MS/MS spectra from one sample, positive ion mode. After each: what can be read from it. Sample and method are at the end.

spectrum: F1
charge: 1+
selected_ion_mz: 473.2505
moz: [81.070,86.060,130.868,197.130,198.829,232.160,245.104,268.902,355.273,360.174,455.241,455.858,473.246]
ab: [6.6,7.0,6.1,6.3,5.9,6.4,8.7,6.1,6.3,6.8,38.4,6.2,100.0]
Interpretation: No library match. No formula scored well. Precursor loses H2O to 455.241. By mass alone: 86.060 C4H8NO+, 81.070 C6H9+. Elutes at 3.7 min.

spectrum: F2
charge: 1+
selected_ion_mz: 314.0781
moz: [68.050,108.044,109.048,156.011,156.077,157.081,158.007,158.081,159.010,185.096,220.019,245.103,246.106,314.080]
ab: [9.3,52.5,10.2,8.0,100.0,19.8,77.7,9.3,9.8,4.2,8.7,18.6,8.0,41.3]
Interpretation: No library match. No formula scored well. By mass alone: 158.081 C7H12NO3+, 156.077 C6H10N3O2+, 108.044 C6H6NO+, 68.050 C4H6N+. Elutes at 3.7 min.

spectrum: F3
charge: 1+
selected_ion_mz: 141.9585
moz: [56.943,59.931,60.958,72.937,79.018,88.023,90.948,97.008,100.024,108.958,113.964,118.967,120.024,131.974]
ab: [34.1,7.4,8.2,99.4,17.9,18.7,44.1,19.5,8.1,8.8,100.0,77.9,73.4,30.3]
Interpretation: Reads as inorganic or metal-containing ion. Confidence 0.80. Elutes at 3.7 min.

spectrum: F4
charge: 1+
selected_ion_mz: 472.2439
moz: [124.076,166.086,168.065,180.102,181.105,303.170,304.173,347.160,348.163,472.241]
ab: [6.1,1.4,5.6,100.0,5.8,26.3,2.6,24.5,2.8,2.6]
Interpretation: Best ion formula, uncertain: C25H34N3O6+. A better scan would help confirm this. Confidence 0.87. Elutes at 3.8 min.
Fragment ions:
  124.076 C7H10NO+
  168.065 C8H10NO3+
  180.102 C10H14NO2+
  303.170 C17H23N2O3+ (C8H11NO3 lost)
  347.160 C18H23N2O5+ (C7H11NO lost)
  472.241 C25H34N3O6+ precursor

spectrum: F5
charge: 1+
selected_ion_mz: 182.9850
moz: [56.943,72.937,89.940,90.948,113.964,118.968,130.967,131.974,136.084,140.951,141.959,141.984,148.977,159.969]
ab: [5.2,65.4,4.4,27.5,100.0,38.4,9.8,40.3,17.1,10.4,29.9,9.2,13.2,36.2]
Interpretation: Reads as inorganic or metal-containing ion. Confidence 0.80. Elutes at 3.8 min.

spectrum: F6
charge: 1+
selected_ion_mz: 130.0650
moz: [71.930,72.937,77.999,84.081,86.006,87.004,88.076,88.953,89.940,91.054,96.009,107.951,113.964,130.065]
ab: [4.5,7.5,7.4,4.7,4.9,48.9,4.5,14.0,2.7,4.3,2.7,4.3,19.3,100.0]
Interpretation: Best ion formula, uncertain: C9H8N+. Another ion of the same compound would help confirm this. Elutes at 3.8 min.

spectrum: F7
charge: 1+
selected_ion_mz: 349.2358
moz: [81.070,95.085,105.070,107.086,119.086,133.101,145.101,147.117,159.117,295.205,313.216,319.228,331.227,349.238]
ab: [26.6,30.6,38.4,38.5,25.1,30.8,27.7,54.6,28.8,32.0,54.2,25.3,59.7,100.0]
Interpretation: [M+H]+ of C21H32O4; a weak lead is Alfadolone, CC12CC(=O)C3C(CCC4CC(O)CCC43C)C1CCC2C(=O)CO or something close to it. Confidence 0.69. Elutes at 3.8 min.
Fragment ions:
  81.070 C6H9+
  95.085 C7H11+
  105.070 C8H9+
  107.086 C8H11+
  119.086 C9H11+
  133.101 C10H13+
  145.101 C11H13+
  147.117 C11H15+
  159.117 C12H15+ (C9H18O4 lost)
  295.205 C21H27O+ (3 H2O lost)
  313.216 C21H29O2+ (2 H2O lost)
  319.228 C20H31O3+ (CH2O lost)
  331.227 C21H31O3+ (H2O lost)
  349.238 C21H33O4+ precursor
Structure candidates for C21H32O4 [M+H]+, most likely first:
  Alfadolone, CC12CC(=O)C3C(CCC4CC(O)CCC43C)C1CCC2C(=O)CO, p=0.47
  CC(=O)C1(O)CCC2C3CCC4CC(O)CCC4(C)C3C(=O)CC21C, p=0.20
  CC(=O)C1CCC2C3CCC4CC(O)C(O)CC4(C)C3C(=O)CC12C, p=0.07
  not listed, p=0.26

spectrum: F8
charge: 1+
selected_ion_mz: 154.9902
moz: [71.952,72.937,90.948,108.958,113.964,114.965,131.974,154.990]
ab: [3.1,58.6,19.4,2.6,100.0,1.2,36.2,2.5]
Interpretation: Reads as inorganic or metal-containing ion. Confidence 0.80. Elutes at 3.8 min.

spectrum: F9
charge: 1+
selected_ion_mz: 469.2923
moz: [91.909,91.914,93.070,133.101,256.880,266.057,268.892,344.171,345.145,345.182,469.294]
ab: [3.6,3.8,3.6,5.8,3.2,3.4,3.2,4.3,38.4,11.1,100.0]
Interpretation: Ion formula C27H42NaO5+; adduct and structure open. Another ion of the same compound would help confirm this. Elutes at 3.8 min.

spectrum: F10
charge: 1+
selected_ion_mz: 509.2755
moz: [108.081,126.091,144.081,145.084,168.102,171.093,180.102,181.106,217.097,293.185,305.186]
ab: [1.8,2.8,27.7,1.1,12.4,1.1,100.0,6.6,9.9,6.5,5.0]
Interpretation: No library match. Candidate ion formulas, none certain: C28H37N4O5+, score 0.31. By mass alone: 144.081 C10H10N+. Elutes at 3.9 min.

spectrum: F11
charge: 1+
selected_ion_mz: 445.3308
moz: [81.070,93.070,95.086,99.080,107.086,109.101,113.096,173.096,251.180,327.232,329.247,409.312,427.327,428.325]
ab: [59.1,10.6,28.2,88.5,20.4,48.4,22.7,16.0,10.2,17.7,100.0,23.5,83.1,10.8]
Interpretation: Likely formula C28H44O4 ([M+H]+, ion C28H45O4+). Likely class: Steroids and steroid derivatives. Confidence 0.81. Elutes at 3.9 min.
Fragment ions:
  81.070 C6H9+
  93.070 C7H9+
  95.086 C7H11+
  99.080 C6H11O+
  107.086 C8H11+
  109.101 C8H13+
  113.096 C7H13O+
  173.096 C12H13O+
  327.232 C22H31O2+ (C6H14O2 lost)
  329.247 C22H33O2+ (C6H12O2 lost)
  409.312 C28H41O2+ (2 H2O lost)

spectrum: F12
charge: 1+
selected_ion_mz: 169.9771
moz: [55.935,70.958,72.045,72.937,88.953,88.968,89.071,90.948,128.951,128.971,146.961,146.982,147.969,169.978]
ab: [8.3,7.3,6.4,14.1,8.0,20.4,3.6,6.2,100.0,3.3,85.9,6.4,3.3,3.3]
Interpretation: Reads as inorganic or metal-containing ion. Confidence 0.80. Elutes at 3.9 min.

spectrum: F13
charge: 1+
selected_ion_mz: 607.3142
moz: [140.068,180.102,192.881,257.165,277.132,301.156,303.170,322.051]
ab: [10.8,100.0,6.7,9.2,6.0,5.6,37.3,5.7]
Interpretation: Best ion formula, uncertain: C33H43N4O7+. Confidence 0.72. Elutes at 3.9 min.
Fragment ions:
  180.102 C10H14NO2+
  257.165 C16H21N2O+
  301.156 C17H21N2O3+
  303.170 C17H23N2O3+

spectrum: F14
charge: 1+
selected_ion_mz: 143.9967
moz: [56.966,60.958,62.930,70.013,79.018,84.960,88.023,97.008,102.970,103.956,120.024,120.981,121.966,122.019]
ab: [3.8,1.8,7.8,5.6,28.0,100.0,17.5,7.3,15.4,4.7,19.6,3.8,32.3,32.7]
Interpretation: Reads as inorganic or metal-containing ion. A better scan would help confirm this. Confidence 0.78. Elutes at 3.9 min.

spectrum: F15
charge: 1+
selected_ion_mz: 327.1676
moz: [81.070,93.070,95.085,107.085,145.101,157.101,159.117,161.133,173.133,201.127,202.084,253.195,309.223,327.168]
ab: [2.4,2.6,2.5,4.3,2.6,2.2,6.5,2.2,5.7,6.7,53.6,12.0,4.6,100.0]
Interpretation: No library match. No formula scored well. By mass alone: 173.133 C13H17+, 159.117 C12H15+, 107.085 C8H11+. Elutes at 3.9 min.

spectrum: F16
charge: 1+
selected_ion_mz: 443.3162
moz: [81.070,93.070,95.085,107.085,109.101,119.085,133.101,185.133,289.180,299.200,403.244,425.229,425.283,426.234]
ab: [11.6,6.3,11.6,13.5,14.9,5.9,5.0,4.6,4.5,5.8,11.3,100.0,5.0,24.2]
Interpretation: Ion formula C28H43O4+; adduct and structure open. A better scan would help confirm this. Elutes at 3.9 min.

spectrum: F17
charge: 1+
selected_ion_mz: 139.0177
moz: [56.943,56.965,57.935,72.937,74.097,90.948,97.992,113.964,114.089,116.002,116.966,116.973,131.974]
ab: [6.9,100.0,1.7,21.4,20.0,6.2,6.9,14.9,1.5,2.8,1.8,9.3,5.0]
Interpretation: Reads as inorganic or metal-containing ion. Confidence 0.80. Elutes at 4.0 min.

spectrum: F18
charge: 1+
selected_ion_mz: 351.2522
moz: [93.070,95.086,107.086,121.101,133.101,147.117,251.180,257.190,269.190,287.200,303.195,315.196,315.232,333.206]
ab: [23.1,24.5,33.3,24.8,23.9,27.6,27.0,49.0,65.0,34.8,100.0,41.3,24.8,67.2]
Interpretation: Best ion formula, uncertain: C21H35O4+. Confidence 0.57. Elutes at 4.0 min.
Fragment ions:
  93.070 C7H9+
  95.086 C7H11+
  107.086 C8H11+
  121.101 C9H13+
  133.101 C10H13+
  147.117 C11H15+
  251.180 C19H23+ (C2H12O4 lost)
  257.190 C18H25O+ (C3H10O3 lost)
  269.190 C19H25O+ (C2H10O3 lost)
  287.200 C19H27O2+ (C2H8O2 lost)
  303.195 C19H27O3+ (C2H8O lost)
  315.232 C21H31O2+ (2 H2O lost)
Structure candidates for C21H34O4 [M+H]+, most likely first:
  3alpha,20alpha,21-Trihydroxy-5beta-pregnane-11-one, CC12CC(=O)C3C(CCC4CC(O)CCC43C)C1CCC2C(O)CO, p=0.13
  Pregnanetriolone, CC(O)C1(O)CCC2C3CCC4CC(O)CCC4(C)C3C(=O)CC21C, p=0.06
  not listed, p=0.81

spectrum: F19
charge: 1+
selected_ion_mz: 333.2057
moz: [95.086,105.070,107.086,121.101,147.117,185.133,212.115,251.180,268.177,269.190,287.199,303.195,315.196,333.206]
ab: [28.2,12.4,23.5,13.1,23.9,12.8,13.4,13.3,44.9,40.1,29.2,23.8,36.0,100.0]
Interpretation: Likely formula C20H28O4 ([M+H]+, ion C20H29O4+). A better scan would help confirm this. Confidence 0.77. Elutes at 4.0 min.
Fragment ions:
  95.086 C7H11+
  105.070 C8H9+
  107.086 C8H11+
  121.101 C9H13+
  147.117 C11H15+ (C9H14O4 lost)
  185.133 C14H17+ (C6H12O4 lost)
  251.180 C19H23+ (CH6O4 lost)
  269.190 C19H25O+ (CH2O2 + H2O lost)
  303.195 C19H27O3+ (CH2O lost)
  315.196 C20H27O3+ (H2O lost)
  333.206 C20H29O4+ precursor

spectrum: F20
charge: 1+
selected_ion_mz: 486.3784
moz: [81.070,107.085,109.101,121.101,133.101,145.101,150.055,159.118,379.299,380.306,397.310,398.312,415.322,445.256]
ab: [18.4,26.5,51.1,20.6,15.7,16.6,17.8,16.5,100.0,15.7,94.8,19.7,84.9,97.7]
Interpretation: Likely formula C27H48O6 ([M+NH4]+, ion C27H52NO6+). Likely class: Steroids and steroid derivatives. Confidence 0.95. Elutes at 4.0 min.
Fragment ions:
  81.070 C6H9+
  107.085 C8H11+
  109.101 C8H13+
  121.101 C9H13+
  133.101 C10H13+
  145.101 C11H13+
  150.055 C8H8NO2+
  159.118 C12H15+
  397.310 C27H41O2+ (H11NO4 lost)
  415.322 C27H43O3+ (H9NO3 lost)

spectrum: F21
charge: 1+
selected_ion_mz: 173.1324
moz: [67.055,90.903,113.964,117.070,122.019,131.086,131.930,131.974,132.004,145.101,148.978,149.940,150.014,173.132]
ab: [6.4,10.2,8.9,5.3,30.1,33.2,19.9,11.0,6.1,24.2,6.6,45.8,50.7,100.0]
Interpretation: Ion formula C13H17+; adduct and structure open. A better scan would help confirm this. Elutes at 4.0 min.

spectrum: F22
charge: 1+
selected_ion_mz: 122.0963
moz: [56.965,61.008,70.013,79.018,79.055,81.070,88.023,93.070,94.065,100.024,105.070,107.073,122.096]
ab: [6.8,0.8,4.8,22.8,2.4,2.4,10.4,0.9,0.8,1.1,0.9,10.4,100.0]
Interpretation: Likely formula C8H11N ([M+H]+, ion C8H12N+). Elutes at 4.1 min.

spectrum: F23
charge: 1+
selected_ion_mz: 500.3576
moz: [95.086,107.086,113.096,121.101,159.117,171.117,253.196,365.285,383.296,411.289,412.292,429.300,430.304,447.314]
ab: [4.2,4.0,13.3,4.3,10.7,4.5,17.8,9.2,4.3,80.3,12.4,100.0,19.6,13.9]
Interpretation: [M+NH4]+ of C27H46O7; a weak lead is CC(CCC(=O)C(O)C(O)CO)C1CCC2C3C(O)CC4CC(O)CCC4(C)C3CC(O)C12C or something close to it. Confidence 0.51. Elutes at 4.1 min.
Fragment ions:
  95.086 C7H11+
  107.086 C8H11+
  113.096 C7H13O+
  121.101 C9H13+
  159.117 C12H15+
  171.117 C13H15+
  253.196 C19H25+
  365.285 C26H37O+ (CH13NO6 lost)
  383.296 C26H39O2+ (CH11NO5 lost)
  411.289 C27H39O3+ (H11NO4 lost)
  429.300 C27H41O4+ (H9NO3 lost)

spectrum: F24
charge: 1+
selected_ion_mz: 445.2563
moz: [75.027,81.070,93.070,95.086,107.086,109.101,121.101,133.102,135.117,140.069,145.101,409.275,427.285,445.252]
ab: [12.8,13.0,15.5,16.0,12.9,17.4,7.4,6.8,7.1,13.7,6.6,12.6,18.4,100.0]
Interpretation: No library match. No formula scored well. By mass alone: 145.101 C11H13+, 135.117 C10H15+, 133.102 C10H13+, 121.101 C9H13+, 109.101 C8H13+, 107.086 C8H11+, 95.086 C7H11+, 93.070 C7H9+, 81.070 C6H9+. Elutes at 4.1 min.

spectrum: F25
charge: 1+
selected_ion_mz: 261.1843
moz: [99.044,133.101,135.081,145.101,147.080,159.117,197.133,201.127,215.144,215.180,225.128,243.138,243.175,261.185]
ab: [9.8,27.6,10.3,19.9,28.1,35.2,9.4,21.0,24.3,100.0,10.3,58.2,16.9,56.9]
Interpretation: Likely formula C17H24O2 ([M+H]+, ion C17H25O2+). Confidence 0.89. Elutes at 4.1 min.
Fragment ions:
  99.044 C5H7O2+ (C12H18 lost)
  133.101 C10H13+ (C7H12O2 lost)
  135.081 C9H11O+ (C8H14O lost)
  145.101 C11H13+ (C6H12O2 lost)
  147.080 C10H11O+ (C7H14O lost)
  159.117 C12H15+ (C5H10O2 lost)
  197.133 C15H17+ (C2H8O2 lost)
  201.127 C14H17O+ (C3H8O lost)
  215.144 C15H19O+ (C2H6O lost)
  215.180 C16H23+ (CH2O2 lost)
  243.175 C17H23O+ (H2O lost)
  261.185 C17H25O2+ precursor

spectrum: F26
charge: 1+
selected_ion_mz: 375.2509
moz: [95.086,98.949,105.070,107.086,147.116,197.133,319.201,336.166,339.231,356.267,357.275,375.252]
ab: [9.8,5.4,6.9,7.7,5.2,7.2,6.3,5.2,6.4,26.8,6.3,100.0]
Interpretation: Best ion formula, uncertain: C21H36NaO4+. A better scan would help confirm this. Elutes at 4.1 min.

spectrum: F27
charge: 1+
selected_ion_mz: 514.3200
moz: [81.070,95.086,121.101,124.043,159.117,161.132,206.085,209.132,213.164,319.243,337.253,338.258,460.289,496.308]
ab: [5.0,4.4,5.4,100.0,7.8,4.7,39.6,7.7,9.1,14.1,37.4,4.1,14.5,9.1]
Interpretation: [M+H]+ of C27H47NO6S; a weak lead is CC(CCC(=O)NCCS(C)(=O)=O)C1CCC2C3C(O)CC4CC(O)CCC4(C)C3CC(O)C12C or something close to it. Likely class: Steroids and steroid derivatives. Confidence 0.52. Elutes at 4.1 min.
Fragment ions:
  81.070 C6H9+
  95.086 C7H11+
  121.101 C9H13+
  124.043 C3H10NO2S+
  159.117 C12H15+
  161.132 C12H17+
  206.085 C8H16NO3S+
  209.132 C16H17+
  213.164 C16H21+
  319.243 C24H31+ (C3H17NO6S lost)
  337.253 C24H33O+ (C3H15NO5S lost)
  460.289 C27H42NO3S+ (3 H2O lost)
  496.308 C27H46NO5S+ (H2O lost)
Structure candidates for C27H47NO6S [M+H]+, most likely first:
  CC(CCC(=O)NCCS(C)(=O)=O)C1CCC2C3C(O)CC4CC(O)CCC4(C)C3CC(O)C12C, p=0.25
  CC(CCC(=O)NCCS(C)(=O)=O)C1CCC2C3C(O)C(O)C4CC(O)CCC4(C)C3CCC12C (in silico), p=0.06
  not listed, p=0.69

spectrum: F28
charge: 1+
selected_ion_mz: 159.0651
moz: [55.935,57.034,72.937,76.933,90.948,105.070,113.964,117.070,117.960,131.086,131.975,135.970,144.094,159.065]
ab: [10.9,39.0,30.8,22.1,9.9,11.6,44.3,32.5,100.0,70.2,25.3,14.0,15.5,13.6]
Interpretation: Best ion formula, uncertain: C7H11O4+. A better scan would help confirm this. Elutes at 4.1 min.

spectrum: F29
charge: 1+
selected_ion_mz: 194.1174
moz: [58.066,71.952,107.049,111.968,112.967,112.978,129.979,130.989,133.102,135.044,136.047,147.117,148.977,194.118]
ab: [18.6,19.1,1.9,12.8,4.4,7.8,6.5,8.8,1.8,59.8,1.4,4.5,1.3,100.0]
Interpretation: Likely formula C11H16NO2 ([M]+, ion C11H16NO2+). Confidence 0.81. Elutes at 4.2 min.
Fragment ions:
  58.066 C3H8N+ (C8H8O2 lost)
  135.044 C8H7O2+ (C3H9N lost)
  194.118 C11H16NO2+ precursor
Structure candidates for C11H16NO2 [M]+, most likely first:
  (4-carboxyphenyl)methyl-trimethylazanium, C[N+](C)(C)Cc1ccc(C(=O)O)cc1, p=0.48
  (3-carboxyphenyl)methyl-trimethylazanium, C[N+](C)(C)Cc1cccc(C(=O)O)c1, p=0.03
  not listed, p=0.49

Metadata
Species: Rattus norvegicus
Acquired on: Q Exactive
Preparation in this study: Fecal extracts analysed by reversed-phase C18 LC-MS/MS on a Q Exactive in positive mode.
Study design: Fecal metabolomics of rats on a control or prebiotic diet, housed under normal light-dark cycles (NLD) or chronic disruption of rhythms (CDR), with sleep disruption (SD) or home cage (HC) conditions. The study asks how diet and circadian disruption change the gut metabolome.
Treatment: prebiotic diet
Setting: normal light-dark cycle
Material: feces
Dataset: ONR Primary - Rat - fecal
Tags: ONR, Stool, metabolomics, sleep, GNPS
